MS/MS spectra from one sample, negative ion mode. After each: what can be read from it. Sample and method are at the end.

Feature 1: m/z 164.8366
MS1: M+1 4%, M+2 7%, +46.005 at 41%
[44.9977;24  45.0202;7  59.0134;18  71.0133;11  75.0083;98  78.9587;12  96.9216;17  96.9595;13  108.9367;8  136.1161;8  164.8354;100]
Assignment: No annotation. RT 68 s. CE 35.

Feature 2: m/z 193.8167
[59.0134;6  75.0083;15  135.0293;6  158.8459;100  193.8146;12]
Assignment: Not annotated. RT 69 s. CE 35.

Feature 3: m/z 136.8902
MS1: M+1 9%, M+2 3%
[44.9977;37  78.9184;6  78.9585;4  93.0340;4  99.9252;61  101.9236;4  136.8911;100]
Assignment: Likely inorganic or metal-containing ion. Confidence 0.80. RT 69 s. CE 35.

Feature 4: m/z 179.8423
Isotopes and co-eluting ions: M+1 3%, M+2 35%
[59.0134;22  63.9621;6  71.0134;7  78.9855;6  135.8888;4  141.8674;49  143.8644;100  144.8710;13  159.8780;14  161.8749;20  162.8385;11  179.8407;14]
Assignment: Likely inorganic or metal-containing ion. Confidence 0.80. RT 69 s. CE 35.

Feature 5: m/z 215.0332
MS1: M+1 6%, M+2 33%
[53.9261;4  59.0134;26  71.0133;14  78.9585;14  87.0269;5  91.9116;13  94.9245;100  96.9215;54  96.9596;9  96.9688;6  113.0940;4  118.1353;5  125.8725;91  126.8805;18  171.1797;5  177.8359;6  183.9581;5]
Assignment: Likely inorganic or metal-containing ion. Confidence 0.80. RT 69 s. CE 35.

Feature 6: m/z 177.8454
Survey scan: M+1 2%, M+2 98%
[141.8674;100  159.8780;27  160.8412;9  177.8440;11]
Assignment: Likely inorganic or metal-containing ion. Confidence 0.80. RT 69 s. CE 35.

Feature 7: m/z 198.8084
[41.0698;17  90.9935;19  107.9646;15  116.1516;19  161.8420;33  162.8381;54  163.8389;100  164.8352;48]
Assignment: Likely inorganic or metal-containing ion. Confidence 0.80. The spectrum may be mixed. RT 69 s. CE 35.

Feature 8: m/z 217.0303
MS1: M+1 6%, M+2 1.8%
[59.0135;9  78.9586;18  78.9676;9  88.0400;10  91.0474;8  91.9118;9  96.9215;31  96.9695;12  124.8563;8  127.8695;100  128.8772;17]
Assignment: Likely inorganic or metal-containing ion. Confidence 0.80. RT 70 s. CE 35.

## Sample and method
Organism or sample type: Homo sapiens
Instrument: Thermo Orbitrap Fusion Lumos Tribrid
Study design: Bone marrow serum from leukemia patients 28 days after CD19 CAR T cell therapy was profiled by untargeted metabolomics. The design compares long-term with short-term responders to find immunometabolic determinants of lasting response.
Treatment: CD19 CAR T cell therapy
Material: bone marrow serum
Time: day 28 after CAR T infusion
Clinical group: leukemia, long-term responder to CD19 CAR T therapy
Method: reversed-phase negative
Dataset: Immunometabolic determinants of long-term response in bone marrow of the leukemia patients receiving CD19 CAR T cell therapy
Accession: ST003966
